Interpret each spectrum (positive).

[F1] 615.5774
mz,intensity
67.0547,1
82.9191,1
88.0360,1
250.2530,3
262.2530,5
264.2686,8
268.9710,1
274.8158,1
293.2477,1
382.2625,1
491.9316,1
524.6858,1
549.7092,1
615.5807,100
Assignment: By mass alone: 67.0547 C5H7+. Formula: undetermined. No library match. Eluted at 6.6 min.

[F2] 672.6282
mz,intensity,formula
55.0548,2,C4H7+
57.0704,4,C4H9+
83.0856,2,C6H11+
87.0442,3,C4H7O2+
89.0599,3,
91.1096,2,
95.0856,3,C7H11+
196.7834,2,
240.9531,2,
262.2536,5,C18H32N+
264.2692,13,C18H34N+
290.2428,3,
569.6602,2,
672.6269,100,C42H83NNaO3+ (precursor)
Assignment: Tentatively the lipid Cer 42:1;O2 (C42H83NO3, [M+Na]+). Another ion of the same compound would help confirm this. Estimated probability 0.52. Eluted at 6.7 min.

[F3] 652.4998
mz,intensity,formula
67.0546,7,C5H7+
69.0702,12,C5H9+
81.0701,10,C6H9+
83.0857,10,C6H11+
89.0598,15,
95.0856,11,C7H11+
97.1013,7,C7H13+
109.1014,7,C8H13+
133.0864,9,
264.2689,7,C18H34N+
296.2586,6,C18H34NO2+
309.2791,100,C20H37O2+
310.2825,25,
324.2538,6,C19H34NO3+
Assignment: [M+NH4]+ of C34H66O10; a weak lead is CCCCCCCCC=CCCCCCCCC(=O)OCCOCCOCCOCCOCCOCCOCCOCCO or something close to it. Class: Fatty Acyls. Estimated probability 0.56. Eluted at 5.8 min.
Chance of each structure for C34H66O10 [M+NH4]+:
- CCCCCCCCC=CCCCCCCCC(=O)OCCOCCOCCOCCOCCOCCOCCOCCO: 0.56
- not listed: 0.44

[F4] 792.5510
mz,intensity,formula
57.0704,22,C4H9+
67.0546,22,C5H7+
69.0703,17,C5H9+
71.0859,20,C5H11+
81.0701,30,C6H9+
83.0857,16,C6H11+
86.0966,14,C5H12N+
91.0543,15,C7H7+
93.0700,16,C7H9+
95.0857,34,C7H11+
97.1014,14,C7H13+
109.1015,16,C8H13+
184.0740,100,C5H15NO4P+
651.5345,15,
Assignment: Tentative composition C45H79NO8P+. Class: Glycerophospholipids. Estimated probability 0.85. Eluted at 6.1 min.

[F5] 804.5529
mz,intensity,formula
57.0704,3,
60.0813,3,
71.0858,3,
81.0701,4,C6H9+
86.0966,26,C5H12N+
95.0857,5,C7H11+
109.1014,3,
125.0003,7,
146.9823,20,C2H5NaO4P+
184.0740,100,
264.2692,4,
292.3002,3,
621.4854,3,
622.4926,2,
Assignment: Tentative composition C44H80NNaO8P+. Class: Glycerophospholipids. Estimated probability 0.88. Eluted at 7.1 min.

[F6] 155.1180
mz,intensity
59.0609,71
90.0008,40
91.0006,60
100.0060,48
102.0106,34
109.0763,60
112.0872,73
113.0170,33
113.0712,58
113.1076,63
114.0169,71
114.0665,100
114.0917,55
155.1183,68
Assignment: Tentative composition C8H15N2O+. The call may need more than this one scan. Eluted at 6.2 min.

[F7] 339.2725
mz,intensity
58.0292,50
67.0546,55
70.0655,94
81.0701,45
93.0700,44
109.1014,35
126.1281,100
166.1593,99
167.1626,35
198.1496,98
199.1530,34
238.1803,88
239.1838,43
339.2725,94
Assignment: By mass alone: 126.1281 C8H16N+, 109.1014 C8H13+, 93.0700 C7H9+, 81.0701 C6H9+, 70.0655 C4H8N+, 67.0546 C5H7+, 58.0292 C2H4NO+. Possible markers: 70.0655 (proline immonium). Formula: undetermined. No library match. Eluted at 5.7 min.

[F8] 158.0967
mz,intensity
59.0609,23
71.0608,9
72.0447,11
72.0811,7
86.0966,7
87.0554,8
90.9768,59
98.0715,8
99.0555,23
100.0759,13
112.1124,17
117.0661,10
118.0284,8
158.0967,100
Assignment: Formula: undetermined. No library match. Eluted at 7.2 min.

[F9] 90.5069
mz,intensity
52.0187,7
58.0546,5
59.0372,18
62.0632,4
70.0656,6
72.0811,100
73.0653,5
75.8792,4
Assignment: Formula: undetermined. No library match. Eluted at 6.1 min.

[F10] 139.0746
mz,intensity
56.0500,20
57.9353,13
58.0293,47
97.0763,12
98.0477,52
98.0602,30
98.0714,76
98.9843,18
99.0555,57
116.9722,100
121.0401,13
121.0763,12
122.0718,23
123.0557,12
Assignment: By mass alone: 123.0557 C6H7N2O+, 122.0718 C6H8N3+, 99.0555 C4H7N2O+, 98.0714 C4H8N3+, 98.0602 C5H8NO+, 97.0763 C5H9N2+. Formula: undetermined. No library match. Eluted at 6.0 min.

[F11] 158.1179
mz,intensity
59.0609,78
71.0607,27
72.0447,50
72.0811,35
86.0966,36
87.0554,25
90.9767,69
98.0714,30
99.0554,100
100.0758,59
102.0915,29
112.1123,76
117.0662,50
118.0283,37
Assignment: Tentative composition C8H16NO2+. Eluted at 6.3 min.

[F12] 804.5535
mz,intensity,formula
60.0812,3,
81.0701,2,
86.0966,19,C5H12N+
95.0856,2,
125.0002,5,
146.9821,11,C2H5NaO4P+
184.0739,100,
185.0774,2,
264.2688,2,
292.3002,2,
Assignment: Tentative composition C44H80NNaO8P+. Class: Glycerophospholipids. Estimated probability 0.88. Eluted at 6.3 min.

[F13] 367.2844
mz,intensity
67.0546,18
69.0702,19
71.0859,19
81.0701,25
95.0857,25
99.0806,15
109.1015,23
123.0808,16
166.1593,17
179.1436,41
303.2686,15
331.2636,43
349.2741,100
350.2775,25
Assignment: Losses from the precursor: H2O to 349.2741, 2 H2O to 331.2636, CH2O2 + H2O to 303.2686. By mass alone: 166.1593 C11H20N+, 123.0808 C8H11O+, 109.1015 C8H13+, 99.0806 C6H11O+, 95.0857 C7H11+, 81.0701 C6H9+, 71.0859 C5H11+, 69.0702 C5H9+, 67.0546 C5H7+. Formula: undetermined. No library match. Eluted at 5.8 min.

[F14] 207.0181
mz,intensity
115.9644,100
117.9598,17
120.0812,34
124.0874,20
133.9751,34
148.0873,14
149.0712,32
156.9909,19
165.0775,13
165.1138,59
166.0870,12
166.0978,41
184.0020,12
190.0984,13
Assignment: Formula: undetermined. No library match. Eluted at 6.0 min.

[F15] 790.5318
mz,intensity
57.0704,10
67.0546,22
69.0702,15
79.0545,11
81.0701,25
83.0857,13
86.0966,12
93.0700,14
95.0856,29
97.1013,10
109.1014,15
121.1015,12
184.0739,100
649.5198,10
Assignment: By mass alone: 121.1015 C9H13+, 109.1014 C8H13+, 97.1013 C7H13+, 95.0856 C7H11+, 93.0700 C7H9+, 86.0966 C5H12N+, 83.0857 C6H11+, 81.0701 C6H9+, 79.0545 C6H7+, 69.0702 C5H9+, 67.0546 C5H7+, 57.0704 C4H9+. Formula: undetermined. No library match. Eluted at 6.3 min.

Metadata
Organism or sample type: Mus musculus
Acquired on: Q Exactive
Study design: Mice were raised for 10 weeks under normal oxygen or intermittent hypoxia.
Material: aorta
Title: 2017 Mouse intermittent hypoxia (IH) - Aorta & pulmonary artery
